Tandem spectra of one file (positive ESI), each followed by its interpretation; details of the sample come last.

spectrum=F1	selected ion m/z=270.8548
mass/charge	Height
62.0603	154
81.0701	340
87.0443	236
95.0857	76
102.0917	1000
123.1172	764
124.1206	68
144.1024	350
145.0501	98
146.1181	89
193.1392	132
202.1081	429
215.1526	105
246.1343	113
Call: Reads as multiply charged ion. Another ion of the same compound would help confirm this. The spectrum may be mixed. Retention 3.5 min. Collision energy 30.

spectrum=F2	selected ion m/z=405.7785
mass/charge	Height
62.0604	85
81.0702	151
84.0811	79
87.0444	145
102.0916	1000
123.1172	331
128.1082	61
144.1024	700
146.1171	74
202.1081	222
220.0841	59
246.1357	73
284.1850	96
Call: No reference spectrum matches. No confident formula. By mass alone: 144.1024 C7H14NO2+, 123.1172 C9H15+, 102.0916 C5H12NO+, 87.0444 C4H7O2+, 84.0811 C5H10N+, 81.0702 C6H9+, 62.0604 C2H8NO+. Retention 3.5 min. Collision energy 30.

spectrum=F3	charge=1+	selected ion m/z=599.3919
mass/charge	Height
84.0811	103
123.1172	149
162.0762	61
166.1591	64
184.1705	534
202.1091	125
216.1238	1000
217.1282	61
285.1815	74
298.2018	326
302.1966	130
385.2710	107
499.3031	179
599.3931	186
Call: Best ion formula, uncertain: C31H55N2O9+. Retention 3.5 min. Collision energy 30.
Fragment ions: m/z 599.3931 precursor | m/z 499.3031 C25H43N2O8+ | m/z 385.2710 C20H37N2O5+ | m/z 302.1966 C15H28NO5+ | m/z 298.2018 C16H28NO4+ | m/z 285.1815 C14H25N2O4+ | m/z 216.1238 C10H18NO4+ | m/z 184.1705 C11H22NO+ | m/z 166.1591 C11H20N+ | m/z 162.0762 C6H12NO4+ | m/z 123.1172 C9H15+ | m/z 84.0811 C5H10N+

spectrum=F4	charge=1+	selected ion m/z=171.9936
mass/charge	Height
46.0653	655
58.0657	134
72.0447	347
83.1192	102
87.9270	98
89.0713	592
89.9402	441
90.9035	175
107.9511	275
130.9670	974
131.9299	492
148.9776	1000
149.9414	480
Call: Reads as inorganic or metal-containing ion. Retention 3.6 min. Collision energy 30.

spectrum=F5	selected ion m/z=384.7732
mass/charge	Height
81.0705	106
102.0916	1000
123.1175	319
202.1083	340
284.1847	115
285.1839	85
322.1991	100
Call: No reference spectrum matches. No confident formula. By mass alone: 123.1175 C9H15+, 102.0916 C5H12NO+, 81.0705 C6H9+. The spectrum may be mixed. Retention 3.6 min. Collision energy 30.

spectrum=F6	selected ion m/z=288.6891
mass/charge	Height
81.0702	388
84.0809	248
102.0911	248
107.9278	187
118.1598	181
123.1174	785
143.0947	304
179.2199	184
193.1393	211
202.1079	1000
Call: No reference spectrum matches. No confident formula. By mass alone: 84.0809 C5H10N+, 81.0702 C6H9+. Commonly read as 84.0809 (lysine or pipecolate immonium), though other structures fit. Retention 3.6 min. Collision energy 30.

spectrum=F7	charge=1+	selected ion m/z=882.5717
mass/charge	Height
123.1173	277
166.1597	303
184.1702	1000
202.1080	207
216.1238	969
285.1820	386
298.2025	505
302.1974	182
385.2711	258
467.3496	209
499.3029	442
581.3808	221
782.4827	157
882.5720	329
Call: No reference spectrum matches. No confident formula. By mass alone: 166.1597 C11H20N+, 123.1173 C9H15+. Retention 3.6 min. Collision energy 30.

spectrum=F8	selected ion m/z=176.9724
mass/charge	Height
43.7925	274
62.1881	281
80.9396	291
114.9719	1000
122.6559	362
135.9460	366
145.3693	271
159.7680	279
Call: Reads as inorganic or metal-containing ion. This scan alone may not settle the call. Retention 3.6 min. Collision energy 30.

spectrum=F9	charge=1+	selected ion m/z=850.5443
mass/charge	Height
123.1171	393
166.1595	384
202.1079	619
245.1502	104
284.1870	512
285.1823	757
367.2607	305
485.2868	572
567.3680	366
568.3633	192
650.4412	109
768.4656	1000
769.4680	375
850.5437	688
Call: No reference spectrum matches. No confident formula. By mass alone: 166.1595 C11H20N+, 123.1171 C9H15+. Retention 3.6 min. Collision energy 30.

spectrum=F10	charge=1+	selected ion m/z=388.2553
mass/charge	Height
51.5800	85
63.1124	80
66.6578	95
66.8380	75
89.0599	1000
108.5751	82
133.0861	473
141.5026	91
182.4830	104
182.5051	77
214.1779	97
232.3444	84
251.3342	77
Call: [M+NH4]+ of C16H34O9, probably Octaethylene glycol, OCCOCCOCCOCCOCCOCCOCCOCCO. Retention 3.6 min. Collision energy 30.
Chance of each structure for C16H34O9 [M+NH4]+: 0.83 Octaethylene glycol, OCCOCCOCCOCCOCCOCCOCCOCCO | 0.17 not listed
Fragment ions: m/z 133.0861 C6H13O3+ | m/z 89.0599 C4H9O2+

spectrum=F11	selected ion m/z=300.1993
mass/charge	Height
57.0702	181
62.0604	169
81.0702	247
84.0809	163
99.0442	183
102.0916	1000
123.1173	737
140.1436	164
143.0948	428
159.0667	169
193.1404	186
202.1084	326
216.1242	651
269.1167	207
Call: Reads as multiply charged ion. Another ion of the same compound would help confirm this. The spectrum may be mixed. Retention 3.6 min. Collision energy 30.

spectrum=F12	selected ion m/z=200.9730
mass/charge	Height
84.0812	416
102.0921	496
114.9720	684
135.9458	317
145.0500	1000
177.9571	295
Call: Reads as inorganic or metal-containing ion. This scan alone may not settle the call. Retention 3.6 min. Collision energy 30.

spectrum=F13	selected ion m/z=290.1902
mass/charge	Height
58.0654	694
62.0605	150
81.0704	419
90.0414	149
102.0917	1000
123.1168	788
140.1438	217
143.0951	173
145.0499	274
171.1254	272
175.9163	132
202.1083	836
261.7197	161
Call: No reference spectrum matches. No confident formula. By mass alone: 140.1438 C9H18N+, 123.1168 C9H15+, 102.0917 C5H12NO+, 81.0704 C6H9+, 62.0605 C2H8NO+, 58.0654 C3H8N+. The spectrum may be mixed. Retention 3.6 min. Collision energy 30.

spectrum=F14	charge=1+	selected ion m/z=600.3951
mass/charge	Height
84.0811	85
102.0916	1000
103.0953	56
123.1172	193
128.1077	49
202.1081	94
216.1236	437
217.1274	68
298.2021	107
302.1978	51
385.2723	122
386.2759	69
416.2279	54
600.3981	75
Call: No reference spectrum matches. No confident formula. By mass alone: 123.1172 C9H15+, 102.0916 C5H12NO+, 84.0811 C5H10N+. Retention 3.6 min. Collision energy 30.

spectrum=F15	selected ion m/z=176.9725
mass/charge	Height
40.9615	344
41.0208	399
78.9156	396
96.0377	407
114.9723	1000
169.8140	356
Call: Reads as inorganic or metal-containing ion. Retention 3.7 min. Collision energy 30.

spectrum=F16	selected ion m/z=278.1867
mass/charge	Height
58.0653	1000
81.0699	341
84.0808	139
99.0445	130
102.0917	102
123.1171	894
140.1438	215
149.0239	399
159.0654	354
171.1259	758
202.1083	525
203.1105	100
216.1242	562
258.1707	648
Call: Reads as multiply charged ion. Another ion of the same compound would help confirm this. Retention 3.7 min. Collision energy 30.

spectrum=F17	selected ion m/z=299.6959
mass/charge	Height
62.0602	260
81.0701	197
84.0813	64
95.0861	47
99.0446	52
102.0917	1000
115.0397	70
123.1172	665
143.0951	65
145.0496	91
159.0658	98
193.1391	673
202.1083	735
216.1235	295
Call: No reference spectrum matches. No confident formula. By mass alone: 99.0446 C5H7O2+, 84.0813 C5H10N+, 81.0701 C6H9+, 62.0602 C2H8NO+. The spectrum may be mixed. Retention 3.7 min. Collision energy 30.

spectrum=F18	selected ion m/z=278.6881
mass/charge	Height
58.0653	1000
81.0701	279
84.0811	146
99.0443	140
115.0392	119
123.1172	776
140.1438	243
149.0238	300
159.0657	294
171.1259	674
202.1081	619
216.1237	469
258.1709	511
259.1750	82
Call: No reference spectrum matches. No confident formula. By mass alone: 58.0653 C3H8N+. The spectrum may be mixed. Retention 3.7 min. Collision energy 30.

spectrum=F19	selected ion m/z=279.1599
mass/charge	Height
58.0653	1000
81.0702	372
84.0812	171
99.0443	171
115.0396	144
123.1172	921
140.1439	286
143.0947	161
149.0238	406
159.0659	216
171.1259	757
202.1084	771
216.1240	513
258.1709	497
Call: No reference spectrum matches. No confident formula. By mass alone: 159.0659 C7H11O4+, 140.1439 C9H18N+, 123.1172 C9H15+, 115.0396 C5H7O3+, 99.0443 C5H7O2+, 84.0812 C5H10N+, 81.0702 C6H9+, 58.0653 C3H8N+. Commonly read as 84.0812 (lysine or pipecolate immonium), though other structures fit. The spectrum may be mixed. Retention 3.7 min. Collision energy 30.

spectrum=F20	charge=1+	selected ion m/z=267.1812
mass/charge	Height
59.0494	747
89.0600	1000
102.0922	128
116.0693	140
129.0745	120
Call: Best ion formula, uncertain: C12H27O6+. Retention 3.7 min. Collision energy 30.
Chance of each structure for C12H26O6 [M+H]+: 0.29 2,5,8,11,14,17-Hexaoxaoctadecane, COCCOCCOCCOCCOCCOC | 0.03 1,2,3,4,5,6-hexamethoxyhexane, COCC(OC)C(OC)C(OC)C(COC)OC | 0.68 not listed
Fragment ions: m/z 89.0600 C4H9O2+ | m/z 59.0494 C3H7O+

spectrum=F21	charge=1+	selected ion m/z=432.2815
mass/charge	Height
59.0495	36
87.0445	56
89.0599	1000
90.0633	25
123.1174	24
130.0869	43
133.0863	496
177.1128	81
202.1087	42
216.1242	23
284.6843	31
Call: [M+NH4]+ of C18H38O10, probably Nonaethylene glycol, OCCOCCOCCOCCOCCOCCOCCOCCOCCO. Likely class: Organooxygen compounds. Retention 3.7 min. Collision energy 30.
Chance of each structure for C18H38O10 [M+NH4]+: 0.85 Nonaethylene glycol, OCCOCCOCCOCCOCCOCCOCCOCCOCCO | 0.15 not listed
Fragment ions: m/z 202.1087 C9H16NO4+ | m/z 177.1128 C8H17O4+ | m/z 133.0863 C6H13O3+ | m/z 89.0599 C4H9O2+ | m/z 87.0445 C4H7O2+

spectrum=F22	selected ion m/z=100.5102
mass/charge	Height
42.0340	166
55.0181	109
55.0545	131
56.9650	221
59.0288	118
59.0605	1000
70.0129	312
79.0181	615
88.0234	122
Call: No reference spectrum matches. No confident formula. Retention 3.7 min. Collision energy 30.

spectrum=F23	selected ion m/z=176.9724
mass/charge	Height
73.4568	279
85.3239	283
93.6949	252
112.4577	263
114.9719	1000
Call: Reads as inorganic or metal-containing ion. This scan alone may not settle the call. Retention 3.7 min. Collision energy 30.

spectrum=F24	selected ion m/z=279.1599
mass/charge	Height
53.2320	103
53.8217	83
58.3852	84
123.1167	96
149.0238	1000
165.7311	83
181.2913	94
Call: Likely formula C16H22O4 ([M+H]+, ion C16H23O4+). Likely class: Benzene and substituted derivatives. This scan alone may not settle the call. Retention 3.8 min. Collision energy 30.
Chance of each structure for C16H22O4 [M+H]+: 0.33 Dibutyl phthalate, CCCCOC(=O)c1ccccc1C(=O)OCCCC | 0.04 Diisobutyl phthalate, CC(C)COC(=O)c1ccccc1C(=O)OCC(C)C | 0.63 not listed
Fragment ions: m/z 149.0238 C8H5O3+ | m/z 123.1167 C9H15+

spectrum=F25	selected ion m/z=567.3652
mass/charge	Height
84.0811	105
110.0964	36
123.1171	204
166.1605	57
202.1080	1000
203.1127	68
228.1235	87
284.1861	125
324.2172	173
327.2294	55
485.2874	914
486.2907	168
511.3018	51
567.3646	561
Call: Likely formula C30H50N2O8 ([M+H]+, ion C30H51N2O8+). Retention 3.8 min. Collision energy 30.
Fragment ions: m/z 567.3646 precursor | m/z 511.3018 C26H43N2O8+ | m/z 485.2874 C24H41N2O8+ | m/z 327.2294 C17H31N2O4+ | m/z 324.2172 C18H30NO4+ | m/z 284.1861 C15H26NO4+ | m/z 228.1235 C11H18NO4+ | m/z 202.1080 C9H16NO4+ | m/z 166.1605 C11H20N+ | m/z 123.1171 C9H15+ | m/z 84.0811 C5H10N+

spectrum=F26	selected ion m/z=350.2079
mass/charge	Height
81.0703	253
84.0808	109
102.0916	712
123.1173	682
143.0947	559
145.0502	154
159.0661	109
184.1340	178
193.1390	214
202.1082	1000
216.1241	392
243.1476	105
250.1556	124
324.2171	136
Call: Reads as multiply charged ion. Another ion of the same compound would help confirm this. Retention 3.8 min. Collision energy 30.

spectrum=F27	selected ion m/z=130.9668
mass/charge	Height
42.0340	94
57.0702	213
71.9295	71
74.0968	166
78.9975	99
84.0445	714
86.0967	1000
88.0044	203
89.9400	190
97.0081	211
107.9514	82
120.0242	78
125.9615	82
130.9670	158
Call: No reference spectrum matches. No confident formula. Retention 3.8 min. Collision energy 30.

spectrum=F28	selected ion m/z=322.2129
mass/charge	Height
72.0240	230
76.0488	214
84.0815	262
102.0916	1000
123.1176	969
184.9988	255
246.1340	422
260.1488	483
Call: Reads as multiply charged ion. Another ion of the same compound would help confirm this. Retention 3.8 min. Collision energy 30.

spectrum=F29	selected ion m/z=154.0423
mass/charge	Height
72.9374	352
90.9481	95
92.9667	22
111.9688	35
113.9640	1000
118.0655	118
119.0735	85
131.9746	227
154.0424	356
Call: Composition C8H9ClN+; not identified further. May be an in-source fragment. Much of the strong signal is not assigned to this ion. Retention 3.8 min. Collision energy 30.

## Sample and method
Organism: Acinetobacter johnsonii
MS platform: Thermo Orbitrap Exploris 120
Study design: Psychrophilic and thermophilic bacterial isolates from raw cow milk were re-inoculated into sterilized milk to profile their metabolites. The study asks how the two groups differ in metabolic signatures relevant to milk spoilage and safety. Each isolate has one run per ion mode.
Method: positive ion mode
Treatment: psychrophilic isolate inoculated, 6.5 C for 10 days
Strain: isolate F22
Material: sterilized milk culture
Group: psychrophile
Dataset: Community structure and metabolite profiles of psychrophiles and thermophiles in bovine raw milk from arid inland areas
